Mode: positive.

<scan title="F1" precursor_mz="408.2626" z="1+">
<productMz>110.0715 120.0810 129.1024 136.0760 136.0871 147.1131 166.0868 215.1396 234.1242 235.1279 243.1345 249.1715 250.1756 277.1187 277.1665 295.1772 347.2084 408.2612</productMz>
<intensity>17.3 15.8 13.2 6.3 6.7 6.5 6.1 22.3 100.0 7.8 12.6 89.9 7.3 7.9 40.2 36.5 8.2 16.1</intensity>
<assignment>"C5H8N3+" "" "" "C8H10NO+" "C7H10N3+" "C6H15N2O2+" "C9H12NO2+" "C10H19N2O3+" "C12H16N3O2+" "" "C11H19N2O4+" "C13H21N4O+" "" "C14H17N2O4+" "C14H21N4O2+" "C14H23N4O3+" "C18H27N4O3+ (loss of C2H7NO)" "C20H34N5O4+ (precursor)"</assignment>
</scan>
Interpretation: C20H34N5O4+; most likely C20H33N5O4 as [M+H]+. No structure assigned. RT = 2.9 min

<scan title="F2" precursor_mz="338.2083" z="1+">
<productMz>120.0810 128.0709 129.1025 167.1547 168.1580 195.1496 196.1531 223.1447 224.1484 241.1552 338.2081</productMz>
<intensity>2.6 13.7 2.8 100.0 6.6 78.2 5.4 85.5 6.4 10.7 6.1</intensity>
<assignment>"" "C6H10NO2+" "" "C10H19N2+" "" "C11H19N2O+" "" "C12H19N2O2+" "" "C12H21N2O3+ (loss of C5H7NO)" "C17H28N3O4+ (precursor)"</assignment>
</scan>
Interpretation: C17H28N3O4+; most likely C17H27N3O4 as [M+H]+. No structure assigned. Likely class: Carboxylic acids and derivatives. RT = 2.5 min

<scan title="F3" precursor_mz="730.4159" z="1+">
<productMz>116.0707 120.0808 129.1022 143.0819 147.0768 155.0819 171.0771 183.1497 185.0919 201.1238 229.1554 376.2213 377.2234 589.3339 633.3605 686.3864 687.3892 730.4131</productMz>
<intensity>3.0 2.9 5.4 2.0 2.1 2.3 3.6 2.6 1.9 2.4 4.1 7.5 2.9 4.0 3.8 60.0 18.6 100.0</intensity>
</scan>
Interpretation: By mass alone: 171.0771 C7H11N2O3+. RT = 2.7 min

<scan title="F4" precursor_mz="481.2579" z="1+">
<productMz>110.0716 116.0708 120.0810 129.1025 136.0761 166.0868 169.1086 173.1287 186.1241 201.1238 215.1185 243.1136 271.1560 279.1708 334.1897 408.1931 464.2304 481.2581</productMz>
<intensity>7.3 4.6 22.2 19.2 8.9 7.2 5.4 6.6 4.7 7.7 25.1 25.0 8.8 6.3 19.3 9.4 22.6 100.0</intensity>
<assignment>"C5H8N3+" "C5H10NO2+" "" "" "C8H10NO+" "C9H12NO2+" "C7H13N4O+" "C8H17N2O2+" "C8H16N3O2+" "C9H17N2O3+" "C13H15N2O+" "C14H15N2O2+" "C15H19N4O+" "C15H23N2O3+" "" "C23H26N3O4+ (loss of C2H7N3)" "C25H30N5O4+ (loss of NH3)" "C25H33N6O4+ (precursor)"</assignment>
</scan>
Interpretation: Tentative composition C25H33N6O4+. RT = 2.9 min

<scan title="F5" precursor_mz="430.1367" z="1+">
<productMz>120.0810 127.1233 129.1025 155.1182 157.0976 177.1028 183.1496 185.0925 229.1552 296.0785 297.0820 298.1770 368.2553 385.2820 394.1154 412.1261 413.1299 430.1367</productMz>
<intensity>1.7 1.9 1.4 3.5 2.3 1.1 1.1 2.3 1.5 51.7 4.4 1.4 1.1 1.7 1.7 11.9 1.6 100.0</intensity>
<assignment>"" "" "" "" "C7H13N2O2+" "" "" "C8H13N2O3+" "" "C14H10N5O3+" "" "" "" "" "" "C19H18N5O6+ (loss of H2O)" "" "C19H20N5O7+ (precursor)"</assignment>
</scan>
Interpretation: [M+H]+ of C19H19N5O7; best candidate, uncertain: O=c1[nH]c(=O)c2nc(-c3c[nH]c4ccccc34)c(=O)n(CC(O)C(O)C(O)CO)c2[nH]1. Likely class: Pteridines and derivatives. RT = 2.7 min.
Ranked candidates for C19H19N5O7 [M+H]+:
O=c1[nH]c(=O)c2nc(-c3c[nH]c4ccccc34)c(=O)n(CC(O)C(O)C(O)CO)c2[nH]1, p=60%
something else, p=40%

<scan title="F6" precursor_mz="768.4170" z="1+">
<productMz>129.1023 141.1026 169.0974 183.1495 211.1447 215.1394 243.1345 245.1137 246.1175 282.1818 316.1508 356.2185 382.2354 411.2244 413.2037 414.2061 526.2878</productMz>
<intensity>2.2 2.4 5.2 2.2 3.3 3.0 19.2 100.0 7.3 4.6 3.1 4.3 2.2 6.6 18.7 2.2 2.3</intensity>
<assignment>"" "" "C8H13N2O2+" "" "" "" "" "C10H17N2O5+" "" "C14H24N3O3+" "" "" "" "" "" "" ""</assignment>
</scan>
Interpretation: Tentative composition C35H58N7O12+. RT = 2.9 min

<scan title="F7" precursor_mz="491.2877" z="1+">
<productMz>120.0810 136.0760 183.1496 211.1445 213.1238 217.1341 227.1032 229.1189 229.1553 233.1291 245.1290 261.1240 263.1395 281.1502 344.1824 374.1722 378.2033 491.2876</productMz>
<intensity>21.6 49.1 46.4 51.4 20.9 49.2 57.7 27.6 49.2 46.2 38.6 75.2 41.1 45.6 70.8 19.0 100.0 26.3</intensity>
<assignment>"" "C8H10NO+" "C10H19N2O+" "C11H19N2O2+" "C10H17N2O3+" "C13H17N2O+" "C10H15N2O4+" "C10H17N2O4+" "C11H21N2O3+" "C13H17N2O2+" "C14H17N2O2+" "C14H17N2O3+" "C14H19N2O3+" "C14H21N2O4+" "C15H26N3O6+" "C19H24N3O5+" "C19H28N3O5+" "C25H39N4O6+ (precursor)"</assignment>
</scan>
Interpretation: C25H39N4O6+; most likely C25H38N4O6 as [M+H]+. No structure assigned. RT = 2.9 min

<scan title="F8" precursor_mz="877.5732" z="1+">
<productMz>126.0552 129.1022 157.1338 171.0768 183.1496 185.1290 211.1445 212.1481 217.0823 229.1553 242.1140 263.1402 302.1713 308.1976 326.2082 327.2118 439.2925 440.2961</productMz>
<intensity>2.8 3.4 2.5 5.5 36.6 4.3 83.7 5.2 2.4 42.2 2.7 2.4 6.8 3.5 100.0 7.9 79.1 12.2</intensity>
<assignment>"" "" "" "C7H11N2O3+" "C10H19N2O+" "C9H17N2O2+" "C11H19N2O2+" "" "" "C11H21N2O3+" "" "" "C13H24N3O5+" "" "" "" "" ""</assignment>
</scan>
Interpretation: Tentative composition C44H77N8O10+. RT = 2.8 min

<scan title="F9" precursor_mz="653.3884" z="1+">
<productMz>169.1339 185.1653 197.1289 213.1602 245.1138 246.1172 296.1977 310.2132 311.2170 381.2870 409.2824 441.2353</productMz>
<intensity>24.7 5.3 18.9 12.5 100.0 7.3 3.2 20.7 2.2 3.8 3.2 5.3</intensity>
<assignment>"C9H17N2O+" "C10H21N2O+" "C10H17N2O2+" "C11H21N2O2+" "" "" "" "C16H28N3O3+" "" "" "" "C20H33N4O7+"</assignment>
</scan>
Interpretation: [M+H]+ of C31H52N6O9; a weak lead is CC(C)CC(NC(=O)C(N)C(C)C)C(=O)N1CCCC1C(=O)NC(C(=O)N1CCCC1C(=O)NC(CCC(=O)O)C(=O)O)C(C)C or something close to it. RT = 2.7 min.
Ranked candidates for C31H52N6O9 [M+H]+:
CC(C)CC(NC(=O)C(N)C(C)C)C(=O)N1CCCC1C(=O)NC(C(=O)N1CCCC1C(=O)NC(CCC(=O)O)C(=O)O)C(C)C, p=57%
something else, p=43%

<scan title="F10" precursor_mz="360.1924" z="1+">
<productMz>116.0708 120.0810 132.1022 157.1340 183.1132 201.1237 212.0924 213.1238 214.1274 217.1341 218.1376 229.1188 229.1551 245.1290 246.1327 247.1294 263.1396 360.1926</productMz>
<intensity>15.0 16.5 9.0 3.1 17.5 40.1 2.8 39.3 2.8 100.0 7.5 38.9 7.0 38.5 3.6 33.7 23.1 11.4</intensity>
<assignment>"C5H10NO2+" "" "C6H14NO2+" "" "C9H15N2O2+" "C9H17N2O3+" "" "C10H17N2O3+" "" "C13H17N2O+" "" "C10H17N2O4+" "C11H21N2O3+" "C14H17N2O2+" "" "" "C14H19N2O3+ (loss of C5H7NO)" "C19H26N3O4+ (precursor)"</assignment>
</scan>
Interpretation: [M+H]+ of C19H25N3O4; probably Phe-Pro-Pro, NC(Cc1ccccc1)C(=O)N1CCCC1C(=O)N1CCCC1C(=O)O or a near isomer. Likely class: Polypeptides. RT = 2.5 min.
Ranked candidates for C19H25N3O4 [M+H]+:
Phe-Pro-Pro, NC(Cc1ccccc1)C(=O)N1CCCC1C(=O)N1CCCC1C(=O)O, p=74%
Pro-Phe-Pro, O=C(NC(Cc1ccccc1)C(=O)N1CCCC1C(=O)O)C1CCCN1, p=6%
something else, p=20%

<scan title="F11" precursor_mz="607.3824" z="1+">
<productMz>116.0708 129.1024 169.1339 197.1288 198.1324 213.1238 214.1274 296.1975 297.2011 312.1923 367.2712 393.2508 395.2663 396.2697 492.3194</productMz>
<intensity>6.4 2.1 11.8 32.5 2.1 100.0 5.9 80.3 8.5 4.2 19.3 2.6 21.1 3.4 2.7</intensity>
<assignment>"C5H10NO2+" "" "C9H17N2O+" "C10H17N2O2+" "" "C10H17N2O3+" "" "C15H26N3O3+" "" "C15H26N3O4+" "C19H35N4O3+" "" "C20H35N4O4+" "" ""</assignment>
</scan>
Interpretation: [M+H]+ of C30H50N6O7; a weak lead is CC(C)C(NC(=O)C1CCCN1)C(=O)NC(C(=O)NC(C(=O)N1CCCC1C(=O)N1CCCC1C(=O)O)C(C)C)C(C)C or something close to it. Likely class: Polypeptides. RT = 2.5 min.
Ranked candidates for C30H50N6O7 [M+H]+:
CC(C)C(NC(=O)C1CCCN1)C(=O)NC(C(=O)NC(C(=O)N1CCCC1C(=O)N1CCCC1C(=O)O)C(C)C)C(C)C, p=65%
CC(C)C(N)C(=O)N1CCCC1C(=O)NC(C(=O)NC(C(=O)N1CCCC1C(=O)N1CCCC1C(=O)O)C(C)C)C(C)C (in silico), p=4%
something else, p=31%

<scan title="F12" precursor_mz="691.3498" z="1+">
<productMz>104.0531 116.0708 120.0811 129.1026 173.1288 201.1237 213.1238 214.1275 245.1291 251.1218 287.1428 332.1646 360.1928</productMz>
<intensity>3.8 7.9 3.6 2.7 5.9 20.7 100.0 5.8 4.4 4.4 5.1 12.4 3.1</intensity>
<assignment>"" "C5H10NO2+" "" "" "C8H17N2O2+" "C9H17N2O3+" "C10H17N2O3+" "" "C14H17N2O2+" "C13H19N2OS+" "" "" ""</assignment>
</scan>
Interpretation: Tentative composition C33H51N6O8S+. Likely class: Polypeptides. RT = 3.1 min

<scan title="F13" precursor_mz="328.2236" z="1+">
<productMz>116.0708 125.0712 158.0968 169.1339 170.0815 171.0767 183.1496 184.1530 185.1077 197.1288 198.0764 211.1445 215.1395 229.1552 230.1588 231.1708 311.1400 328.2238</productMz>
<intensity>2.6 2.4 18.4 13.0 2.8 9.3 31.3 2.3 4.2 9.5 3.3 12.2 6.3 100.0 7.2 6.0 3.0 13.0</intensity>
<assignment>"" "" "C11H12N+" "C9H17N2O+" "" "C7H11N2O3+" "C10H19N2O+" "" "" "C10H17N2O2+" "" "C11H19N2O2+" "C10H19N2O3+" "C11H21N2O3+ (loss of C5H9NO)" "" "C11H23N2O3+ (loss of C5H7NO)" "" "C16H30N3O4+ (precursor)"</assignment>
</scan>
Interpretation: C16H30N3O4+; most likely C16H29N3O4 as [M+H]+. No structure assigned. Likely class: Carboxylic acids and derivatives. RT = 2.7 min.
Ranked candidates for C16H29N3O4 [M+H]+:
Diprotin B, CC(C)CC(NC(=O)C1CCCN1C(=O)C(N)C(C)C)C(=O)O, p=19%
CCC(C)C(NC(=O)C1CCCN1C(=O)C(N)C(C)C)C(=O)O, p=9%
something else, p=72%

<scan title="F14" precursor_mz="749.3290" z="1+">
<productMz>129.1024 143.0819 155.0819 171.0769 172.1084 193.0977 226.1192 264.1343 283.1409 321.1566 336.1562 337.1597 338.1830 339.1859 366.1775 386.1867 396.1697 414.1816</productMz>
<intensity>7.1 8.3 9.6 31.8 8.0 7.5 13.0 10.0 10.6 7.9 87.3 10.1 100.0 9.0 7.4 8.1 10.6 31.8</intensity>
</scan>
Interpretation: By mass alone: 172.1084 C7H14N3O2+, 171.0769 C7H11N2O3+, 155.0819 C7H11N2O2+, 143.0819 C6H11N2O2+. RT = 2.9 min

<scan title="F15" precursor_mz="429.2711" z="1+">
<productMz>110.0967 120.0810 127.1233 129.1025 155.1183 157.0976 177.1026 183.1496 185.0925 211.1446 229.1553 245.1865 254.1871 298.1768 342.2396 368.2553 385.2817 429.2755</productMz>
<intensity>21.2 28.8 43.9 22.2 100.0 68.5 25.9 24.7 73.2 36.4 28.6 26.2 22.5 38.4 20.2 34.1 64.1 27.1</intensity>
<assignment>"C7H12N+" "" "C7H15N2+" "" "C8H15N2O+" "C7H13N2O2+" "C10H13N2O+" "C10H19N2O+" "C8H13N2O3+" "C11H19N2O2+" "C11H21N2O3+" "C12H25N2O3+" "C13H24N3O2+" "C14H24N3O4+" "C17H32N3O4+ (loss of C3H5NO2)" "C19H34N3O4+ (loss of CH3NO2)" "C19H37N4O4+ (loss of CO2)" "C20H37N4O6+ (precursor)"</assignment>
</scan>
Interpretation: C20H37N4O6+; most likely C20H36N4O6 as [M+H]+. No structure assigned. RT = 2.7 min

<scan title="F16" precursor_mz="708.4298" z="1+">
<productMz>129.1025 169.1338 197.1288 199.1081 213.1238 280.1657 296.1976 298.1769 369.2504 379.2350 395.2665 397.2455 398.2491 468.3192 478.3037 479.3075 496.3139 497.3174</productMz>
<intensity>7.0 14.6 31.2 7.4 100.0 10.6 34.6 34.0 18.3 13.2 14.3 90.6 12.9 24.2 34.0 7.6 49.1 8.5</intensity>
<assignment>"" "C9H17N2O+" "C10H17N2O2+" "C9H15N2O3+" "C10H17N2O3+" "C14H22N3O3+" "C15H26N3O3+" "" "C18H33N4O4+" "C19H31N4O4+" "C20H35N4O4+" "C19H33N4O5+" "" "C23H42N5O5+" "C24H40N5O5+" "" "C24H42N5O6+" ""</assignment>
</scan>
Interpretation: [M+H]+ of C34H57N7O9; probably CC(C)C(NC(=O)C(NC(=O)C1CCCN1C(=O)C(N)C(C)O)C(C)C)C(=O)NC(C(=O)N1CCCC1C(=O)N1CCCC1C(=O)O)C(C)C or a near isomer. Likely class: Polypeptides. RT = 2.9 min.
Ranked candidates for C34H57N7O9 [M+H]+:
CC(C)C(NC(=O)C(NC(=O)C1CCCN1C(=O)C(N)C(C)O)C(C)C)C(=O)NC(C(=O)N1CCCC1C(=O)N1CCCC1C(=O)O)C(C)C, p=80%
something else, p=20%

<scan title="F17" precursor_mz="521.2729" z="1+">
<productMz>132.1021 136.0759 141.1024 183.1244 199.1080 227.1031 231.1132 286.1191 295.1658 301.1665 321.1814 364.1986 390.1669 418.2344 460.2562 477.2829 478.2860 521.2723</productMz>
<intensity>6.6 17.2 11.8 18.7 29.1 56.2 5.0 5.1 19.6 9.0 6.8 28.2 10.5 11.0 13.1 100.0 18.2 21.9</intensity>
<assignment>"C6H14NO2+" "C8H10NO+" "C7H13N2O+" "C8H15N4O+" "C9H15N2O3+" "C10H15N2O4+" "C13H15N2O2+" "C15H16N3O3+" "" "C16H21N4O2+" "C17H25N2O4+" "C17H26N5O4+" "C19H24N3O6+" "C22H32N3O5+" "C23H34N5O5+ (loss of CH3NO2)" "C23H37N6O5+ (loss of CO2)" "" "C24H37N6O7+ (precursor)"</assignment>
</scan>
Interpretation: Tentative composition C24H37N6O7+. RT = 2.5 min

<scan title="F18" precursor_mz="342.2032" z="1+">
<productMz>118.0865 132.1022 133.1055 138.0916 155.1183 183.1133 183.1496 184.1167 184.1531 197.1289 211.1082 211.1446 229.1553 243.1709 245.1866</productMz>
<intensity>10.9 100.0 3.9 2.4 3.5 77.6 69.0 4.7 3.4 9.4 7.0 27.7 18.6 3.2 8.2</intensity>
<assignment>"C5H12NO2+" "C6H14NO2+" "" "" "" "C9H15N2O2+" "C10H19N2O+" "" "" "C10H17N2O2+" "C10H15N2O3+" "C11H19N2O2+" "C11H21N2O3+" "" "C12H25N2O3+ (loss of C4H3NO2)"</assignment>
</scan>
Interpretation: C16H28N3O5+; most likely C16H27N3O5 as [M+H]+. No structure assigned. RT = 2.8 min

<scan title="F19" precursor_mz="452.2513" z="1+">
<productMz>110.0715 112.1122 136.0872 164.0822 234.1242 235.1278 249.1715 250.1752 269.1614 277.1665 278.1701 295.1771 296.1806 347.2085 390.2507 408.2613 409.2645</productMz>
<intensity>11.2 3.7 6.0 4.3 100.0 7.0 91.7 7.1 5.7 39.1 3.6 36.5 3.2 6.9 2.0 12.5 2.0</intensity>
<assignment>"C5H8N3+" "" "C7H10N3+" "C8H10N3O+" "C12H16N3O2+" "" "C13H21N4O+" "" "C12H21N4O3+" "C14H21N4O2+" "" "C14H23N4O3+" "" "C18H27N4O3+" "" "C20H34N5O4+ (loss of CO2)" ""</assignment>
</scan>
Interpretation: Tentative composition C21H34N5O6+. RT = 2.8 min

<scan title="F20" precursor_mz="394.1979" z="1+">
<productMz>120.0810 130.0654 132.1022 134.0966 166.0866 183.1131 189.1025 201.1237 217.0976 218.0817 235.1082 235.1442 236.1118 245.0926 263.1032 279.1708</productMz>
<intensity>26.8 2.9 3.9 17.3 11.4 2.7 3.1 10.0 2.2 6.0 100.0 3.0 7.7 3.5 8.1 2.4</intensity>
<assignment>"" "" "" "C9H12N+" "C9H12NO2+" "" "" "C9H17N2O3+" "" "C12H12NO3+" "C12H15N2O3+" "" "" "" "C13H15N2O4+" ""</assignment>
</scan>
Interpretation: C19H28N3O6+; most likely C19H27N3O6 as [M+H]+. No structure assigned. RT = 3.1 min.
Ranked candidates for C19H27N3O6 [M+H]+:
Asp-Phe-Leu, CC(C)CC(NC(=O)C(Cc1ccccc1)NC(=O)C(N)CC(=O)O)C(=O)O, p=11%
Asp-Phe-Ile, CCC(C)C(NC(=O)C(Cc1ccccc1)NC(=O)C(N)CC(=O)O)C(=O)O, p=8%
something else, p=81%

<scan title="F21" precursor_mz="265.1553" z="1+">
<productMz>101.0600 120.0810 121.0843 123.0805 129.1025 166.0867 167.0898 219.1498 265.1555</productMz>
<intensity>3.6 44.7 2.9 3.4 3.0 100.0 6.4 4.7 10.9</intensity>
<assignment>"" "" "" "" "" "C9H12NO2+ (loss of C5H9NO)" "" "C13H19N2O+ (loss of CH2O2)" "C14H21N2O3+ (precursor)"</assignment>
</scan>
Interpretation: [M+H]+ of C14H20N2O3; a weak lead is 2-(5-aminopentanoylamino)-3-phenylpropanoic acid, NCCCCC(=O)NC(Cc1ccccc1)C(=O)O or something close to it. Likely class: Carboxylic acids and derivatives. RT = 2.7 min.
Ranked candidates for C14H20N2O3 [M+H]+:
2-(5-aminopentanoylamino)-3-phenylpropanoic acid, NCCCCC(=O)NC(Cc1ccccc1)C(=O)O, p=12%
2-(4-aminopentanoylamino)-3-phenylpropanoic acid, CC(N)CCC(=O)NC(Cc1ccccc1)C(=O)O, p=11%
2-[(4-amino-2-methylbutanoyl)amino]-3-phenylpropanoic acid, CC(CCN)C(=O)NC(Cc1ccccc1)C(=O)O, p=4%
something else, p=73%

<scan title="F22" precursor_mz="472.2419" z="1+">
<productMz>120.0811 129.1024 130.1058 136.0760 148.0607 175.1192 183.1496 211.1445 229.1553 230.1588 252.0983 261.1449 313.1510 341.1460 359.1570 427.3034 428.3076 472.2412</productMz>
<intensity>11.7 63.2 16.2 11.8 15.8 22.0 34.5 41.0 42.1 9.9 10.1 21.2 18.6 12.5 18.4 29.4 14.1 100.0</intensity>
<assignment>"" "" "" "C8H10NO+" "C5H10NO4+" "C6H15N4O2+" "C10H19N2O+" "C11H19N2O2+" "C11H21N2O3+" "" "C11H14N3O4+" "C11H21N2O5+" "C13H21N4O5+" "C14H21N4O6+" "C14H23N4O7+" "" "" "C20H34N5O8+ (precursor)"</assignment>
</scan>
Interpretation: Tentative composition C20H34N5O8+. This scan alone may not settle the call. RT = 2.5 min

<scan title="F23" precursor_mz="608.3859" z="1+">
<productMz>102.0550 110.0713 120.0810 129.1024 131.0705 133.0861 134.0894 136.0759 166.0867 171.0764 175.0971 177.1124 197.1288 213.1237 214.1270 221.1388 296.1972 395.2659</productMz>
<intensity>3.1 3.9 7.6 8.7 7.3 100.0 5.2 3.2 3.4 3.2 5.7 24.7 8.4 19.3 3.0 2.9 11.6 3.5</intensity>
<assignment>"" "" "" "" "C6H11O3+" "C6H13O3+ (*CCOCCOCCO)" "" "" "" "" "C8H15O4+" "C8H17O4+ (*CCOCCOCCOCCO)" "" "" "" "" "" ""</assignment>
</scan>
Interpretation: [M+NH4]+ of C26H54O14, probably HO-PEG13-OH, OCCOCCOCCOCCOCCOCCOCCOCCOCCOCCOCCOCCOCCO. Likely class: Organooxygen compounds. RT = 3.0 min.
Ranked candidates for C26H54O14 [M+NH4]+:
HO-PEG13-OH, OCCOCCOCCOCCOCCOCCOCCOCCOCCOCCOCCOCCOCCO, p=87%
something else, p=13%

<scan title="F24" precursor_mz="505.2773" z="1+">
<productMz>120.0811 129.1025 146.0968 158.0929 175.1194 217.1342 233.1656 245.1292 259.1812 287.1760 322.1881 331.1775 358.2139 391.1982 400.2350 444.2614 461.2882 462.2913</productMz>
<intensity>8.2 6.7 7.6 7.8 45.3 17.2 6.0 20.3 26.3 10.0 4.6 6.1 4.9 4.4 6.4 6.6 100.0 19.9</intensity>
<assignment>"" "" "C10H12N+" "C6H12N3O2+" "C6H15N4O2+" "C13H17N2O+" "C14H21N2O+" "C14H17N2O2+" "C16H23N2O+" "C17H23N2O2+" "C15H24N5O3+" "C17H23N4O3+" "" "C19H27N4O5+" "C21H30N5O3+" "C23H34N5O4+ (loss of CH3NO2)" "C23H37N6O4+ (loss of CO2)" ""</assignment>
</scan>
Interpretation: Tentative composition C24H37N6O6+. RT = 2.7 min

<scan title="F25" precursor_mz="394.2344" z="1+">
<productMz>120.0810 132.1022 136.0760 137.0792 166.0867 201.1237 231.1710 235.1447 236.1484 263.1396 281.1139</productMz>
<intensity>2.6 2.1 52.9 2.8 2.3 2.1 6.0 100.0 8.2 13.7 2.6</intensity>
<assignment>"" "" "C8H10NO+" "" "" "" "C11H23N2O3+" "C13H19N2O2+" "" "C14H19N2O3+" ""</assignment>
</scan>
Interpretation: [M+H]+ of C20H31N3O5; a weak lead is Tyr-Val-Ile, CCC(C)C(NC(=O)C(NC(=O)C(N)Cc1ccc(O)cc1)C(C)C)C(=O)O or something close to it. RT = 2.6 min.
Ranked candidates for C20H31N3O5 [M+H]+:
Tyr-Val-Leu, CC(C)CC(NC(=O)C(NC(=O)C(N)Cc1ccc(O)cc1)C(C)C)C(=O)O, p=11%
Tyr-Val-Ile, CCC(C)C(NC(=O)C(NC(=O)C(N)Cc1ccc(O)cc1)C(C)C)C(=O)O, p=7%
something else, p=82%

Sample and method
Sample origin: Pseudomonas sp. GM21
MS platform: Q Exactive
Sample metadata: method: C18 reverse phase, positive mode, Q Exactive; medium: R2A; extract: methanol-water (1:1); material: culture supernatant; strain: Pseudomonas sp. GM21
Dataset: Populus trees 153 microbial isolates
Keywords: Populus tree, Plant-microbiome
